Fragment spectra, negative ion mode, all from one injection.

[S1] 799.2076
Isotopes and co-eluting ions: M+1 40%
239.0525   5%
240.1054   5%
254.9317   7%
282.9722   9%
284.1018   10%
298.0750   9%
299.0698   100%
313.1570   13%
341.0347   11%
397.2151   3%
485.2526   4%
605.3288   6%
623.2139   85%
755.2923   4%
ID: Ion formula probably C38H39O19-. This scan alone may not settle the call. tR 39.2 min. Energy setting: 35.

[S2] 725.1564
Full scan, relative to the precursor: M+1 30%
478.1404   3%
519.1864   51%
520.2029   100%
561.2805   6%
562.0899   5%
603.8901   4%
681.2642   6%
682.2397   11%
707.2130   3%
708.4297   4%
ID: Ranked ion formulas (unconfirmed): C25H34N4O19P-, score 0.11. tR 39.2 min. Energy setting: 35.

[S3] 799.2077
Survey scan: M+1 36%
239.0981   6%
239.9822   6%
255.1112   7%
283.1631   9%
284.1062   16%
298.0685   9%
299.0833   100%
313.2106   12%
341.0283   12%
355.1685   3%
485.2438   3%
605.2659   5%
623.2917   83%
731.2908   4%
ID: Ion formula probably C38H39O19-. This scan alone may not settle the call. Much of the strong signal is not assigned to this ion. tR 39.2 min. Energy setting: 35.

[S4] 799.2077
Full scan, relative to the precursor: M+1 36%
239.0340   3%
240.1107   7%
255.1685   6%
283.0287   8%
284.1213   13% (C21H16O-•)
298.1613   11%
299.1509   100% (C15H23O6-)
300.1309   18%
313.1614   11%
341.1403   11% (C20H21O5-)
485.1473   3%
605.1298   5% (C31H25O13-)
623.1539   76% (C35H27O11-)
624.2574   25%
ID: Ion formula probably C38H39O19-. Confidence 0.79. tR 39.2 min. Energy setting: 35.
Structure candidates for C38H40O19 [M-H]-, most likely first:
  COc1cc(C=CC(=O)OCC2OC(Oc3c(-c4ccc(O)c(OC)c4)oc4cc(O)cc(O)c4c3=O)C(OC3OC(C)C(O)C(O)C3O)C(O)C2O)ccc1O: 10%
  isoscoparin 2''-[6-(E)-feruloylglucoside], COc1cc(C=CC(=O)OCC2OC(OC3C(c4c(O)cc5oc(-c6ccc(O)c(OC)c6)cc(=O)c5c4O)OC(CO)C(O)C3O)C(O)C(O)C2O)ccc1O: 8%
  CCC1OC(Oc2c(-c3ccc(O)c(O)c3)oc3cc(O)cc(O)c3c2=O)C(OC2OC(COC(=O)C=Cc3ccc(O)c(OC)c3)C(O)C(O)C2O)C(O)C1O: 7%
  Isorhamnetin 3-(3'''-ferulylrobinobioside), COc1cc(C=CC(=O)OC2C(O)C(C)OC(OCC3OC(Oc4c(-c5ccc(O)c(OC)c5)oc5cc(O)cc(O)c5c4=O)C(O)C(O)C3O)C2O)ccc1O: 4%
  something else: 71%

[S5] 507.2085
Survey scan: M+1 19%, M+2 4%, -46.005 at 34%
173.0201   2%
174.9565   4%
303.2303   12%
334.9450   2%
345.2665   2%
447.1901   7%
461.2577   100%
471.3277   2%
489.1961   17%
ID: Ion formula probably C22H35O13-. This scan alone may not settle the call. Much of the strong signal is not assigned to this ion. tR 39.3 min. Energy setting: 35.

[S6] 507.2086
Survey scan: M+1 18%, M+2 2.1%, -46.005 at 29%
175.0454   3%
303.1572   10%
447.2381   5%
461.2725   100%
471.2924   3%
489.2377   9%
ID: Ion formula probably C22H35O13-. This scan alone may not settle the call. Much of the strong signal is not assigned to this ion. tR 39.3 min. Energy setting: 35.

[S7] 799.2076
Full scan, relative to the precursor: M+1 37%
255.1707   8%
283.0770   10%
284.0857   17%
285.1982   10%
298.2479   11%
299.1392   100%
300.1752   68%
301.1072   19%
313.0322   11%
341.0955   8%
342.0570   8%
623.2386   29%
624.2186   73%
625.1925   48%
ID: Ion formula probably C38H39O19-. This scan alone may not settle the call. tR 39.3 min. Energy setting: 35.

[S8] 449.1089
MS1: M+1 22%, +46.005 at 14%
259.0587   17%
283.0846   6%
287.0918   100% (C16H15O5-)
311.1782   5%
361.1872   2%
421.1209   24%
431.1808   3%
ID: Ion formula probably C21H21O11-. Confidence 0.74. tR 39.3 min. Energy setting: 35.

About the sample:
Listed for the study as a whole: Petroselinum crispum, blank sample
Mass spectrometer: LTQ-FT (Thermo Fisher Scientific)
Sample: tissue: shoot; organism: Petroselinum crispum; treatment: greenhouse grown, 34S labeled; cultivar: Paramount
Dataset: LC-MS analysis of parsley
Accession: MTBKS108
